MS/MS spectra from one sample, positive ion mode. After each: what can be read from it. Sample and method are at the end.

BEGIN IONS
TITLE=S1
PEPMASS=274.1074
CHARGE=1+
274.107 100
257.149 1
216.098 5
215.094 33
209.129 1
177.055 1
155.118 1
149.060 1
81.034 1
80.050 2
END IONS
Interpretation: Tentative composition C15H16NO4+. (p = 0.64). It comes off at 22 s.
Peak assignments: 80.050 C5H6N+ (C10H10O4 lost) | 215.094 C13H13NO2+• | 274.107 C15H16NO4+ (precursor)

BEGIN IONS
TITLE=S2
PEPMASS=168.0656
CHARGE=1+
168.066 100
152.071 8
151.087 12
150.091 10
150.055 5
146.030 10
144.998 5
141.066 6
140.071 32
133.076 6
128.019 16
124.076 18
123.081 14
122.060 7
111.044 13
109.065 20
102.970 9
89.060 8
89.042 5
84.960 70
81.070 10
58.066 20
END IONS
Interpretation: Tentative composition C8H10NO3+. It comes off at 29 s.

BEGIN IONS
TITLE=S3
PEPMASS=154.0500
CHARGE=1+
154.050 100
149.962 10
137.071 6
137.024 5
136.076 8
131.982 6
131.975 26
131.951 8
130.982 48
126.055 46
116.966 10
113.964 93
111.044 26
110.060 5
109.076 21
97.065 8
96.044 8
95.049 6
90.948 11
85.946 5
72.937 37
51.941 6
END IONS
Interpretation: C7H8NO3+; most likely C7H7NO3 as [M+H]+. No structure assigned. Some main peaks are unassigned, so the spectrum may be mixed. It comes off at 27 s.

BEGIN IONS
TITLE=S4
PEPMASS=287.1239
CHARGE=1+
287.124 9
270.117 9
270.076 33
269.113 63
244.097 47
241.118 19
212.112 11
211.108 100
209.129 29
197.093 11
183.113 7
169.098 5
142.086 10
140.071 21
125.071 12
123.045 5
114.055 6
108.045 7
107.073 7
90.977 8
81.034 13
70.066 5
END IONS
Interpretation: Tentative composition C12H19N2O6+. (p = 0.77). It comes off at 25 s.
Peak assignments: 70.066 C4H8N+ | 81.034 C5H5O+ | 108.045 C6H6NO+ (C6H13NO5 lost) | 114.055 C5H8NO2+ (C7H11NO4 lost) | 123.045 C7H7O2+ (C5H12N2O4 lost) | 125.071 C6H9N2O+ (C6H10O5 lost) | 140.071 C7H10NO2+ (C5H9NO4 lost) | 142.086 C7H12NO2+ (C5H7NO4 lost) | 169.098 C8H13N2O2+ (C4H6O4 lost) | 183.113 C9H15N2O2+ (C3H4O4 lost) | 197.093 C9H13N2O3+ (C3H6O3 lost) | 209.129 C11H17N2O2+ (CH2O4 lost) | 211.108 C10H15N2O3+ (C2H4O3 lost) | 241.118 C11H17N2O4+ (CH2O2 lost) | 269.113 C12H17N2O5+ (H2O lost) | 287.124 C12H19N2O6+ (precursor)

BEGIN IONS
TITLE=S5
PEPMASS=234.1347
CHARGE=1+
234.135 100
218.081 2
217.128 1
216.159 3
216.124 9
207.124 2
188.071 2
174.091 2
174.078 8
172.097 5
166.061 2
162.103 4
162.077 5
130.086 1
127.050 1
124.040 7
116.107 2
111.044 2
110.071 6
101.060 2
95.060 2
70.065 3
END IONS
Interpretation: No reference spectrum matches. Formula: undetermined. Mass differences fit H2O to 216.124, HCN to 207.124. Small ions: 174.078 C8H8N5+, 172.097 C8H14NO3+, 162.103 C9H12N3+, 162.077 C7H8N5+, 130.086 C6H12NO2+, 116.107 C6H14NO+, 110.071 C5H8N3+, 101.060 C5H9O2+, 95.060 C5H7N2+, 70.065 C4H8N+. It comes off at 21 s.

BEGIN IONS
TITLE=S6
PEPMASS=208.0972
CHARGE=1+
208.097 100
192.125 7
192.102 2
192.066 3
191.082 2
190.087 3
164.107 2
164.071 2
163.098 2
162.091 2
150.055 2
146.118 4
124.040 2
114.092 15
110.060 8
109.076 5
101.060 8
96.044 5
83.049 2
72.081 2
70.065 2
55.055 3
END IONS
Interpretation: Ion formula C11H14NO3+; adduct and structure open. (p = 0.96). It comes off at 20 s.
Peak assignments: 55.055 C4H7+ (C7H7NO3 lost) | 70.065 C4H8N+ (C7H6O3 lost) | 72.081 C4H10N+ (C7H4O3 lost) | 83.049 C5H7O+ (C6H7NO2 lost) | 96.044 C5H6NO+ (C6H8O2 lost) | 101.060 C5H9O2+ (C6H5NO lost) | 110.060 C6H8NO+ (C5H6O2 lost) | 124.040 C6H6NO2+ (C5H8O lost) | 150.055 C8H8NO2+ (C3H6O lost) | 162.091 C10H12NO+ (CH2O2 lost) | 164.071 C9H10NO2+ (C2H4O lost) | 164.107 C10H14NO+ (CO2 lost) | 190.087 C11H12NO2+ (H2O lost) | 192.066 C10H10NO3+ (CH4 lost) | 208.097 C11H14NO3+ (precursor)

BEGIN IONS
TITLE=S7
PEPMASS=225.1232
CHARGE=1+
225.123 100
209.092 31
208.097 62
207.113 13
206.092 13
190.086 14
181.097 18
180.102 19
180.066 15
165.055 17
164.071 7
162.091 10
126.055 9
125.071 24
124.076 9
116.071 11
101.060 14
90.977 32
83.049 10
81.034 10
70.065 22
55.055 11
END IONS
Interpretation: C11H17N2O3+; most likely C11H16N2O3 as [M+H]+. No structure assigned. (p = 0.80). It comes off at 28 s.
Peak assignments: 55.055 C4H7+ (C7H10N2O3 lost) | 70.065 C4H8N+ (C7H9NO3 lost) | 81.034 C5H5O+ (C6H12N2O2 lost) | 83.049 C5H7O+ (C6H10N2O2 lost) | 101.060 C5H9O2+ (C6H8N2O lost) | 116.071 C5H10NO2+ (C6H7NO lost) | 124.076 C7H10NO+ (C4H7NO2 lost) | 125.071 C6H9N2O+ (C5H8O2 lost) | 126.055 C6H8NO2+ (C5H9NO lost) | 162.091 C10H12NO+ (CH5NO2 lost) | 164.071 C9H10NO2+ (C2H7NO lost) | 165.055 C9H9O3+ (C2H8N2 lost) | 180.066 C9H10NO3+ (C2H7N lost) | 180.102 C10H14NO2+ (CH3NO lost) | 181.097 C9H13N2O2+ (C2H4O lost) | 190.086 C11H12NO2+ (H2O + NH3 lost) | 207.113 C11H15N2O2+ (H2O lost) | 208.097 C11H14NO3+ (NH3 lost) | 209.092 C10H13N2O3+ (CH4 lost) | 225.123 C11H17N2O3+ (precursor)

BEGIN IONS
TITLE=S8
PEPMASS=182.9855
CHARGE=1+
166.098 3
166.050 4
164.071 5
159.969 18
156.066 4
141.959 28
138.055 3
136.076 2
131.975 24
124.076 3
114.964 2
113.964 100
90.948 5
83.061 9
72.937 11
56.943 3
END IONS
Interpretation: Reads as inorganic or metal-containing ion. (p = 0.80). It comes off at 27 s.

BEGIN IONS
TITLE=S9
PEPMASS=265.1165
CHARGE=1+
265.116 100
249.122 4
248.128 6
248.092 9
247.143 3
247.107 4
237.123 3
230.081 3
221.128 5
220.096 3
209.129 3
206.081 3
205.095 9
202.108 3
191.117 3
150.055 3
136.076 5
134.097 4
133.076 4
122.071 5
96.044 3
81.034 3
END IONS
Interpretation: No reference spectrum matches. Formula: undetermined. Mass differences fit CO2 to 221.128, CH3NO to 220.096, C2H4O2 to 205.095, C2H2O3 to 191.117. Small ions: 136.076 C8H10NO+, 134.097 C9H12N+, 122.071 C6H8N3+, 96.044 C5H6NO+, 81.034 C5H5O+. It comes off at 28 s.

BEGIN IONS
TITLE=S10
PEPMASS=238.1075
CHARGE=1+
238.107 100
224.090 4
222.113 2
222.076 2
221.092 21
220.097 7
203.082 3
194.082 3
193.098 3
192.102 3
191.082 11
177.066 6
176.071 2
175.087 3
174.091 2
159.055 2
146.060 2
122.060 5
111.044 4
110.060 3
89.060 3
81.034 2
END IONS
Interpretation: Ion formula C12H16NO4+; adduct and structure open. A better scan would help confirm this. It comes off at 23 s.

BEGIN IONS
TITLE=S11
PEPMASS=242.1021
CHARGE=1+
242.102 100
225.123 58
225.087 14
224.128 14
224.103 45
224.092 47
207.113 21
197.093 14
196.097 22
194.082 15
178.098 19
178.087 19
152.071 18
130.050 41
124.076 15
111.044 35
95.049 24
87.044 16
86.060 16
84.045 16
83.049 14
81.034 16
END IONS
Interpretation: Tentative composition C11H16NO5+. (p = 0.85). It comes off at 26 s.
Peak assignments: 81.034 C5H5O+ (C6H11NO4 lost) | 83.049 C5H7O+ (C6H9NO4 lost) | 84.045 C4H6NO+ (C7H10O4 lost) | 86.060 C4H8NO+ (C7H8O4 lost) | 87.044 C4H7O2+ (C7H9NO3 lost) | 95.049 C6H7O+ (C5H9NO4 lost) | 111.044 C6H7O2+ (C5H9NO3 lost) | 124.076 C7H10NO+ (C4H6O4 lost) | 130.050 C5H8NO3+ (C6H8O2 lost) | 152.071 C8H10NO2+ (C3H6O3 lost) | 178.087 C10H12NO2+ (CH2O2 + H2O lost) | 194.082 C10H12NO3+ (CH4O2 lost) | 196.097 C10H14NO3+ (CH2O2 lost) | 224.092 C11H14NO4+ (H2O lost) | 242.102 C11H16NO5+ (precursor)

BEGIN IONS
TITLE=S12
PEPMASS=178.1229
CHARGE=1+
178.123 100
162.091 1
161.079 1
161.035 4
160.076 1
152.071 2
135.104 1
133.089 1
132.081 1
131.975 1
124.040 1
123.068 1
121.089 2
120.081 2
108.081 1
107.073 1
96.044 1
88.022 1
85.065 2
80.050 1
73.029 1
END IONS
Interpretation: Ion formula C11H16NO+; adduct and structure open. (p = 0.99). It comes off at 27 s.
Peak assignments: 80.050 C5H6N+ (C6H10O lost) | 85.065 C5H9O+ (C6H7N lost) | 96.044 C5H6NO+ (C6H10 lost) | 107.073 C7H9N+• | 108.081 C7H10N+ (C4H6O lost) | 120.081 C8H10N+ (C3H6O lost) | 121.089 C8H11N+• | 123.068 C7H9NO+• | 132.081 C9H10N+ (C2H6O lost) | 135.104 C9H13N+• | 162.091 C10H12NO+ (CH4 lost) | 178.123 C11H16NO+ (precursor)

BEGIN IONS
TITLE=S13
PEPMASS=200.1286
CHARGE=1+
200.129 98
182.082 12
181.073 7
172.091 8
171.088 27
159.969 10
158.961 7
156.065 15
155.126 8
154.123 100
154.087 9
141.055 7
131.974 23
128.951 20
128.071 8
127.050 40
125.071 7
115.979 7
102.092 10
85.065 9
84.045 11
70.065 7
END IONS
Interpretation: Ion formula C10H18NO3+; adduct and structure open. A better scan would help confirm this. It comes off at 23 s.

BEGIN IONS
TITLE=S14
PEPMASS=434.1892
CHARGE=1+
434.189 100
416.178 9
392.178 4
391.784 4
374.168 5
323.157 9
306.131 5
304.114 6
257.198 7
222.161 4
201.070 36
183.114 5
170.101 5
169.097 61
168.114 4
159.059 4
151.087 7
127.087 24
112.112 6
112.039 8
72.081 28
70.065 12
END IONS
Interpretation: C17H32N5O4S2+; most likely C17H31N5O4S2 as [M+H]+. No structure assigned. (p = 0.84). It comes off at 23 s.
Peak assignments: 70.065 C4H8N+ | 72.081 C4H10N+ | 112.039 C5H6NO2+ | 112.112 C7H14N+ | 127.087 C6H11N2O+ | 151.087 C8H11N2O+ | 159.059 C6H11N2OS+ | 168.114 C8H14N3O+ | 169.097 C8H13N2O2+ | 183.114 C9H15N2O2+ | 222.161 C12H20N3O+ | 257.198 C12H25N4O2+ (C5H7NO2S2 lost) | 304.114 C12H22N3O2S2+ (C5H10N2O2 lost) | 306.131 C12H24N3O2S2+ (C5H8N2O2 lost) | 323.157 C12H27N4O2S2+ (C5H5NO2 lost) | 374.168 C15H28N5O2S2+ (C2H4O2 lost) | 392.178 C15H30N5O3S2+ (C2H2O lost) | 416.178 C17H30N5O3S2+ (H2O lost) | 434.189 C17H32N5O4S2+ (precursor)

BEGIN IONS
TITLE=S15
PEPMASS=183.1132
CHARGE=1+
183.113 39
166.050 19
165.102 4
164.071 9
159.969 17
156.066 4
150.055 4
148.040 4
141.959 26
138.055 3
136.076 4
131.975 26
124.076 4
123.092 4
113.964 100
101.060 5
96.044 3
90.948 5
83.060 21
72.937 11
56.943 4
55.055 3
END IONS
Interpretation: Tentative composition C9H15N2O2+. May be an in-source fragment. Some main peaks are unassigned, so the spectrum may be mixed. It comes off at 25 s.

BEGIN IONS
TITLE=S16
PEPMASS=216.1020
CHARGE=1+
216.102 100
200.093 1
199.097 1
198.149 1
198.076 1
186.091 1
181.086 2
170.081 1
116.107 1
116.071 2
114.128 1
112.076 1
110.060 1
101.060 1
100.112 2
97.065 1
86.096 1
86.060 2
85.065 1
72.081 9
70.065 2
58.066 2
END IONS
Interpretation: Tentative composition C13H14NO2+. It comes off at 28 s.

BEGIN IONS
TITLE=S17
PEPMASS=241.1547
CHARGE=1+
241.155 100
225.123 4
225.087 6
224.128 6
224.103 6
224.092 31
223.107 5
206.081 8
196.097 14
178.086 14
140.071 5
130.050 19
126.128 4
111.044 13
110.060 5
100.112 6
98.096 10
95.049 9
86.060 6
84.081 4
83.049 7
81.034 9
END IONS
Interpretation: Tentative composition C12H21N2O3+. (p = 0.81). It comes off at 24 s.
Peak assignments: 81.034 C5H5O+ (C7H16N2O2 lost) | 83.049 C5H7O+ (C7H14N2O2 lost) | 84.081 C5H10N+ (C7H11NO3 lost) | 86.060 C4H8NO+ (C8H13NO2 lost) | 95.049 C6H7O+ (C6H14N2O2 lost) | 98.096 C6H12N+ (C6H9NO3 lost) | 100.112 C6H14N+ (C6H7NO3 lost) | 110.060 C6H8NO+ (C6H13NO2 lost) | 111.044 C6H7O2+ (C6H14N2O lost) | 126.128 C8H16N+ (C4H5NO3 lost) | 130.050 C5H8NO3+ (C7H13N lost) | 140.071 C7H10NO2+ (C5H11NO lost) | 178.086 C10H12NO2+ (C2H9NO lost) | 196.097 C10H14NO3+ (C2H7N lost) | 224.128 C12H18NO3+ (NH3 lost) | 225.123 C11H17N2O3+ (CH4 lost) | 241.155 C12H21N2O3+ (precursor)

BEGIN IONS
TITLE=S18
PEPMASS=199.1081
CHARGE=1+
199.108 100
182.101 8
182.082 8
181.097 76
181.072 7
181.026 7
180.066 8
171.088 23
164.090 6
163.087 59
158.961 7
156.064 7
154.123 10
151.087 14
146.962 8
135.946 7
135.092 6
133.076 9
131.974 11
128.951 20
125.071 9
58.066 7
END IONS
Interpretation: Ion formula C9H15N2O3+; adduct and structure open. A better scan would help confirm this. (p = 0.96). It comes off at 25 s.
Peak assignments: 58.066 C3H8N+ (C6H7NO3 lost) | 125.071 C6H9N2O+ (C3H6O2 lost) | 133.076 C8H9N2+ (CH6O3 lost) | 135.092 C8H11N2+ (CH2O2 + H2O lost) | 151.087 C8H11N2O+ (CH4O2 lost) | 163.087 C9H11N2O+ (2 H2O lost) | 181.097 C9H13N2O2+ (H2O lost) | 182.082 C9H12NO3+ (NH3 lost) | 199.108 C9H15N2O3+ (precursor)

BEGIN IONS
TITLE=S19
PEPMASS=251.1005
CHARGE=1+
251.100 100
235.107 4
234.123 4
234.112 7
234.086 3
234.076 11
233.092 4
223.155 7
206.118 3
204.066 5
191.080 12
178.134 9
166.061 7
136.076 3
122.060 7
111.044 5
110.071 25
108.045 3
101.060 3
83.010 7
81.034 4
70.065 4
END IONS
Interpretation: Ion formula C10H16N2NaO4+; adduct and structure open. Another ion of the same compound would help confirm this. It comes off at 24 s.

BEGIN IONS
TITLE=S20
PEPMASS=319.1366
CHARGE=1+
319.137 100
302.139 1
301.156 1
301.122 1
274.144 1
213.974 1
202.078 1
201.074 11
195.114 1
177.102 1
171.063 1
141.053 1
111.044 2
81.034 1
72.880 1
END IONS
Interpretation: Tentative composition C12H24NaO8+. (p = 0.90). It comes off at 25 s.
Peak assignments: 81.034 C5H5O+ | 111.044 C6H7O2+ | 141.053 C5H10NaO3+ (C7H14O5 lost) | 171.063 C6H12NaO4+ (C6H12O4 lost) | 201.074 C7H14NaO5+ (C5H10O3 lost) | 319.137 C12H24NaO8+ (precursor)

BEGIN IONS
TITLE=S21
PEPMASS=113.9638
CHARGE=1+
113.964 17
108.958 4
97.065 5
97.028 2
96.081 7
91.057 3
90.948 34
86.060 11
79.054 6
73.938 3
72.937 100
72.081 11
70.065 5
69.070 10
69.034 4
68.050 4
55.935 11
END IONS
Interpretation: Likely iron adduct ion: FeC2H4NO+. (p = 0.97). It comes off at 20 s.

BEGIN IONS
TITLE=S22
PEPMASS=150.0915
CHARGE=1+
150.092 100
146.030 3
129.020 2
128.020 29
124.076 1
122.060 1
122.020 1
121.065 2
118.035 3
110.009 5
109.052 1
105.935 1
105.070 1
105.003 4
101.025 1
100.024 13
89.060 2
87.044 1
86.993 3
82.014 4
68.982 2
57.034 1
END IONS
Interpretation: Tentative composition C9H12NO+. A better scan would help confirm this. It comes off at 21 s.

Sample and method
Species: Homo sapiens
Instrument: Q Exactive
Method: positive mode, Q Exactive
Clinical group: schizophrenia
Material: stool
Dataset: Schizophrenia and aging study
